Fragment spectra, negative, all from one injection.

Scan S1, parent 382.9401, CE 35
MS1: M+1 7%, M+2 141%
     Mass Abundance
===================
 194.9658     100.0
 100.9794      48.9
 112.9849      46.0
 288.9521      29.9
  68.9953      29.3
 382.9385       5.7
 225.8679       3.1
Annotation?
Reads as inorganic or metal-containing ion. (p = 0.80). Observed at 1.7 min.

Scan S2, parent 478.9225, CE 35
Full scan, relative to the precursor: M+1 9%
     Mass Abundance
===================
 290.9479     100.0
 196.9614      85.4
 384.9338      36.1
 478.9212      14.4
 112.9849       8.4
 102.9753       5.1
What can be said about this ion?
Reads as inorganic or metal-containing ion. (p = 0.80). Observed at 1.7 min.

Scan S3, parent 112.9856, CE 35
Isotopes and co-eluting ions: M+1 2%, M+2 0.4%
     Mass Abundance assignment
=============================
  68.9953     100.0 CF3- (CO2 lost)
  44.9978       8.3
Annotation?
Tentatively Trifluoroacetic acid, O=C(O)C(F)(F)F (C2HF3O2, [M-H]-). Likely class: Carboxylic acids and derivatives. (p = 0.63). Observed at 1.9 min.
Structure candidates for C2HF3O2 [M-H]-, most likely first: Trifluoroacetic acid, O=C(O)C(F)(F)F 0.63; something else 0.37

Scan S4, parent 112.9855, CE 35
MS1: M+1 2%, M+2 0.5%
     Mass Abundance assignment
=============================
  68.9953     100.0 CF3- (CO2 lost)
Which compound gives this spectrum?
[M-H]- of C2HF3O2, probably Trifluoroacetic acid, O=C(O)C(F)(F)F. Likely class: Carboxylic acids and derivatives. A better scan would help confirm this. (p = 0.72). Observed at 1.8 min.
Structure candidates for C2HF3O2 [M-H]-, most likely first: Trifluoroacetic acid, O=C(O)C(F)(F)F 0.72; something else 0.28

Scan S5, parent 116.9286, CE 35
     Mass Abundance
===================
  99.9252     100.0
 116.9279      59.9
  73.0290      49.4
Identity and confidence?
Reads as inorganic or metal-containing ion. A better scan would help confirm this. (p = 0.78). Observed at 1.8 min.

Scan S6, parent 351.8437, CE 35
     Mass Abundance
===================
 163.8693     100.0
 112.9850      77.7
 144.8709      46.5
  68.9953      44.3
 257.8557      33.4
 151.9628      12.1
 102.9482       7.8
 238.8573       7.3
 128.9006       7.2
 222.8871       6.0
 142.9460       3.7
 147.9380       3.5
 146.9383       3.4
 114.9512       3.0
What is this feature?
Reads as inorganic or metal-containing ion. (p = 0.80). Observed at 1.7 min.

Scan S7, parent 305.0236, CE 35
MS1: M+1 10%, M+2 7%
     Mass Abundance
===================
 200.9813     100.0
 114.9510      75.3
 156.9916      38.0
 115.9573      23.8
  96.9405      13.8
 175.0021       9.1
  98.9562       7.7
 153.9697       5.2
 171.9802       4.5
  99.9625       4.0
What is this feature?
Reads as inorganic or metal-containing ion. (p = 0.80). Observed at 1.8 min.

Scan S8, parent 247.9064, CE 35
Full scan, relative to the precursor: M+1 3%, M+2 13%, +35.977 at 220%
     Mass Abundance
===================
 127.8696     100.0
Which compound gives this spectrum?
Reads as inorganic or metal-containing ion. A better scan would help confirm this. (p = 0.78). Observed at 1.8 min.

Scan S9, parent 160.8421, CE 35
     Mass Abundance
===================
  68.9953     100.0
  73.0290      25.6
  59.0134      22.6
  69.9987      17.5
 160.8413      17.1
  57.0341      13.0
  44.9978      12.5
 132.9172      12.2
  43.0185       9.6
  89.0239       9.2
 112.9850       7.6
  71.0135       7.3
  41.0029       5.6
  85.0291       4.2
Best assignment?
Not annotated. Observed at 1.8 min.

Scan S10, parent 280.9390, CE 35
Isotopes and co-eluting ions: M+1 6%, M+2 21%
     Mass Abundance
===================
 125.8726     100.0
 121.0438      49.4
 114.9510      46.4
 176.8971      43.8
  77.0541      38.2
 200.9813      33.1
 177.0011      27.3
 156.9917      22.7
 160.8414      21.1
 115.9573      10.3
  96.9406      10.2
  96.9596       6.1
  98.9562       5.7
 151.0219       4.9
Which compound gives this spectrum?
Reads as inorganic or metal-containing ion. (p = 0.80). Observed at 1.8 min.

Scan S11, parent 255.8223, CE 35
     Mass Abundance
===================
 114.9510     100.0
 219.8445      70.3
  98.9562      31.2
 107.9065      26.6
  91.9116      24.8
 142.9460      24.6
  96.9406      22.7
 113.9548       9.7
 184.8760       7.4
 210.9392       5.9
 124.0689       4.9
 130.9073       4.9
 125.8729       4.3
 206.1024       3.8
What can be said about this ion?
Reads as inorganic or metal-containing ion. (p = 0.80). Observed at 1.9 min.

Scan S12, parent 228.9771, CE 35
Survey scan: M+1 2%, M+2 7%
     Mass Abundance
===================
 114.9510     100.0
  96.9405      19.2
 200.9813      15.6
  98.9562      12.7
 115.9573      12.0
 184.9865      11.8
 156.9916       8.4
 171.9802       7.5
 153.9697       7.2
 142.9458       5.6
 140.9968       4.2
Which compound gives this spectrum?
Reads as inorganic or metal-containing ion. (p = 0.80). Observed at 1.8 min.

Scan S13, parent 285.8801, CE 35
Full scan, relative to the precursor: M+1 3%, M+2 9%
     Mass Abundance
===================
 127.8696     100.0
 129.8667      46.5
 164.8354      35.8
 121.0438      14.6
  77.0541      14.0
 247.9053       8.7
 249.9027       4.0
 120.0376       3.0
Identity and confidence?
Reads as inorganic or metal-containing ion. (p = 0.80). Observed at 1.8 min.

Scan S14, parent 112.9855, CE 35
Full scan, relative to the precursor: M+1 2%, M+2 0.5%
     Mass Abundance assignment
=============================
  68.9953     100.0 CF3- (CO2 lost)
What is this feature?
[M-H]- of C2HF3O2, probably Trifluoroacetic acid, O=C(O)C(F)(F)F. Likely class: Carboxylic acids and derivatives. A better scan would help confirm this. (p = 0.78). Observed at 1.7 min.
Structure candidates for C2HF3O2 [M-H]-, most likely first: Trifluoroacetic acid, O=C(O)C(F)(F)F 0.78; something else 0.22

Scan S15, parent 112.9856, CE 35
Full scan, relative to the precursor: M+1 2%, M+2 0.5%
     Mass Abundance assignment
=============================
  68.9953     100.0 CF3- (CO2 lost)
What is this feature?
[M-H]- of C2HF3O2, probably Trifluoroacetic acid, O=C(O)C(F)(F)F. Likely class: Carboxylic acids and derivatives. A better scan would help confirm this. (p = 0.78). Observed at 1.8 min.
Structure candidates for C2HF3O2 [M-H]-, most likely first: Trifluoroacetic acid, O=C(O)C(F)(F)F 0.78; something else 0.22

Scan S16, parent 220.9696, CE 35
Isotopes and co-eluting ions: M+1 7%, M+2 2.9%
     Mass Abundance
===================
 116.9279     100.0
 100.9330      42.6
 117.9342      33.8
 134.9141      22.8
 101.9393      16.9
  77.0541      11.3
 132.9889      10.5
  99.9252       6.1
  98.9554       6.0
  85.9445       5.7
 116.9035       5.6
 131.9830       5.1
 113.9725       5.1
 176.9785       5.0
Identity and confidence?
Reads as inorganic or metal-containing ion. (p = 0.80). Observed at 1.8 min.

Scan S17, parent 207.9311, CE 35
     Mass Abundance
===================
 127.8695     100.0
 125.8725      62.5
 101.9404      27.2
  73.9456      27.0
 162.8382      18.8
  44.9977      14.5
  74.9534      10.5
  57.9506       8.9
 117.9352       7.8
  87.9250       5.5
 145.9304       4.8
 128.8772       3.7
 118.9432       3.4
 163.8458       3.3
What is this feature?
Reads as inorganic or metal-containing ion. (p = 0.80) The spectrum may be mixed. Observed at 1.9 min.

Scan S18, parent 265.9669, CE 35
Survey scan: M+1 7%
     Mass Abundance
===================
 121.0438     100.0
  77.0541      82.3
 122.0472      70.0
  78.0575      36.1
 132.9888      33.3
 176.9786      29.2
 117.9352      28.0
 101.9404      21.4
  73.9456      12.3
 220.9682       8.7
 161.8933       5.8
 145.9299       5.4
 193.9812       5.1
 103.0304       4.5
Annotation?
Reads as inorganic or metal-containing ion. (p = 0.80). Observed at 1.8 min.

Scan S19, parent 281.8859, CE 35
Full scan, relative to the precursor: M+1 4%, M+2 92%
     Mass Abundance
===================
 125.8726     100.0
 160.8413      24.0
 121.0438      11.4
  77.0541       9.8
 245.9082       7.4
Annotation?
Reads as inorganic or metal-containing ion. (p = 0.80). Observed at 1.8 min.

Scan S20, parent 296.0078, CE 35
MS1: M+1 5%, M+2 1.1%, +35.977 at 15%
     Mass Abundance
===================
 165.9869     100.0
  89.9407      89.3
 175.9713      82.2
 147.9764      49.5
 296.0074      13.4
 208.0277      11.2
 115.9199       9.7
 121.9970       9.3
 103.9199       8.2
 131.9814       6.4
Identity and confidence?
Reads as inorganic or metal-containing ion. (p = 0.80). Observed at 1.8 min.

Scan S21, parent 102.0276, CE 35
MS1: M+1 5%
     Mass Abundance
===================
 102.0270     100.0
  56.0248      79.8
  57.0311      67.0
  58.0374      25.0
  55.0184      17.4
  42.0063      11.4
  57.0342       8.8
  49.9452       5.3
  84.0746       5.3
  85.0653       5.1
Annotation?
Neutral losses: CO2 to 58.0374, C2H4O2 to 42.0063. Observed at 1.8 min.

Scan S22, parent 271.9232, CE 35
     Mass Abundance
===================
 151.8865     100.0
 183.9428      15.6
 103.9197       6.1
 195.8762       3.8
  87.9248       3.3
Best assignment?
Reads as inorganic or metal-containing ion. (p = 0.80). Observed at 1.8 min.

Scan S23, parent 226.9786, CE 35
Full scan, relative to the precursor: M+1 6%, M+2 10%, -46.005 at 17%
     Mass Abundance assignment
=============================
  68.9953     100.0    CF3-
 112.9849      35.5 C2F3O2-
Annotation?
Best ion formula, uncertain: C4HF6O4-. (p = 0.84). Observed at 1.7 min.

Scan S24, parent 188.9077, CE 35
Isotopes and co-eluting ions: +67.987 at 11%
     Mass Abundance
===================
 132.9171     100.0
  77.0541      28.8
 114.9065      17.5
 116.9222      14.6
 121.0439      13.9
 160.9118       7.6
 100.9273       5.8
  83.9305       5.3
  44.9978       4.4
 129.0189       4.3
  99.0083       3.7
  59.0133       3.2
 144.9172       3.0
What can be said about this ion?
Reads as inorganic or metal-containing ion. (p = 0.80). Observed at 1.7 min.

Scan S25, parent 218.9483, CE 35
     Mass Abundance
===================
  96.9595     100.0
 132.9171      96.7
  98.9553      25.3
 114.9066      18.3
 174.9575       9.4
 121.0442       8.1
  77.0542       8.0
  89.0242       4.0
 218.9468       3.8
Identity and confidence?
Reads as inorganic or metal-containing ion. (p = 0.80). Observed at 1.8 min.

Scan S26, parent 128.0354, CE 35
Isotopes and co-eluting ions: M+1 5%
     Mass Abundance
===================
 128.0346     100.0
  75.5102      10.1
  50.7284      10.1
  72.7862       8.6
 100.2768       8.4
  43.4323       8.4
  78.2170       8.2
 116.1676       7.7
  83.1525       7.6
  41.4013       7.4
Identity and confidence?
Composition C5H6NO3-; not identified further. A better scan would help confirm this. Observed at 1.7 min.

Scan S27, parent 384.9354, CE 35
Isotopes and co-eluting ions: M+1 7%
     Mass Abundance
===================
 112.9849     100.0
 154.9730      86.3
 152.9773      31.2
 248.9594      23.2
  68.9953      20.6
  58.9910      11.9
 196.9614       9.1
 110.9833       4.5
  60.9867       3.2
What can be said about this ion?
Reads as inorganic or metal-containing ion. (p = 0.80). Observed at 1.7 min.

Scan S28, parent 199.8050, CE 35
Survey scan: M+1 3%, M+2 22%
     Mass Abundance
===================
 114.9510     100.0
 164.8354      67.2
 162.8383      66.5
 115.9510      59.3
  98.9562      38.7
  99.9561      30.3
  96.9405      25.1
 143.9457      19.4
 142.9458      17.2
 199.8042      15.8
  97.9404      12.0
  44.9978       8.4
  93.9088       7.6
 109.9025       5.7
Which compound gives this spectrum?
Reads as inorganic or metal-containing ion. (p = 0.80). Observed at 1.7 min.

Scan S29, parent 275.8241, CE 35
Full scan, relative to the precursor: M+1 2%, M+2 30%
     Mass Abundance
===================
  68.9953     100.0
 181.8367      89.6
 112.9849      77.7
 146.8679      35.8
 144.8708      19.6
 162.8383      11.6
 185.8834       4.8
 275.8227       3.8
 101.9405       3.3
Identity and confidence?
Reads as inorganic or metal-containing ion. (p = 0.80). Observed at 1.7 min.

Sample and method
Organism or sample type: Homo sapiens
Instrument: Thermo Orbitrap Fusion Lumos Tribrid
Study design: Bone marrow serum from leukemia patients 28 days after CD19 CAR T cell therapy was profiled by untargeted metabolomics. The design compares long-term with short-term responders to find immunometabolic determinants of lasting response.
Time: day 28 after CAR T infusion
Treatment: CD19 CAR T cell therapy
Method: reversed-phase negative
Clinical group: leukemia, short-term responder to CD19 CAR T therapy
Material: bone marrow serum
Dataset: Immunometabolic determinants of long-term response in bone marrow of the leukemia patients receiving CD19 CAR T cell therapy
